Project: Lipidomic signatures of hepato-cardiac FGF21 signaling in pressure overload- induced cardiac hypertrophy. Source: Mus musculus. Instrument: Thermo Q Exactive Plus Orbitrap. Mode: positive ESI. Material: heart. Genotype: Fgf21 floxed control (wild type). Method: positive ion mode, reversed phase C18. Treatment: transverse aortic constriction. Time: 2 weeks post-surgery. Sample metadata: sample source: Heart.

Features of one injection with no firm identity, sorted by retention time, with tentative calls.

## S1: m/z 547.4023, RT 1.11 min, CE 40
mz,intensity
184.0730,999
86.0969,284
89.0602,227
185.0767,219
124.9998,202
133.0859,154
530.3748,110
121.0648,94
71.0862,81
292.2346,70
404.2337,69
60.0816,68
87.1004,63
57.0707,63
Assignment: Small ions: 89.0602 C4H9O2+, 86.0969 C5H12N+, 71.0862 C5H11+, 60.0816 C3H10N+, 57.0707 C4H9+. No formula scored well. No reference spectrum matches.

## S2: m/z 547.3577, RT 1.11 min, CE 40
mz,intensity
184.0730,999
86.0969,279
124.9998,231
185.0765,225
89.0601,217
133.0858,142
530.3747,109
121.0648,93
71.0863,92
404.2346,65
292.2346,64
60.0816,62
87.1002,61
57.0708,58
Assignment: A weak lead: PC 20:1, C28H54NO8P, [M+H-H2O]+. The selected precursor is its M+1 isotope peak. The spectrum may be mixed.

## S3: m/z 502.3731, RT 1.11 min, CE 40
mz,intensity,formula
89.0602,999,
359.2055,794,C18H31O7+
121.0648,660,C8H9O+
133.0858,598,
485.3456,533,
71.0862,419,C5H11+
291.2310,408,
165.0905,281,C10H13O2+
57.0707,276,C4H9+
85.1017,198,C6H13+
247.2052,186,C17H27O+
177.1120,178,
91.0547,163,C7H7+
93.0703,157,C7H9+
Assignment: Tentatively CCCCCCCCCc1ccc(OCCOCCOCCOCCOCCOCCO)cc1 (C27H48O7, [M+NH4]+).
Possible structures for C27H48O7 [M+NH4]+ (probability): 53% CCCCCCCCCc1ccc(OCCOCCOCCOCCOCCOCCO)cc1 | 5% CCCCCCC(C)(C)c1ccc(OCCOCCOCCOCCOCCOCCO)cc1 | 42% something else
